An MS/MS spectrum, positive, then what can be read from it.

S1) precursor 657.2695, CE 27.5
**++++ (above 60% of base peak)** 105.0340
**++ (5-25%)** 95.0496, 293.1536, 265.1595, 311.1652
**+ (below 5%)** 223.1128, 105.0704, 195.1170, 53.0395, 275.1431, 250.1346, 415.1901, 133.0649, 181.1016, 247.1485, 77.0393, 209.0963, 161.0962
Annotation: Ion formula probably C38H41O10+. (p = 0.62).
Peak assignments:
  95.0496 C6H7O+
  105.0340 C7H5O+
  105.0704 C8H9+
  223.1128 C16H15O+
  265.1595 C19H21O+
  293.1536 C20H21O2+
  311.1652 C20H23O3+

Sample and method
Study organism: Taxus wallichiana var. chinensis
Acquired on: Q Exactive
Project: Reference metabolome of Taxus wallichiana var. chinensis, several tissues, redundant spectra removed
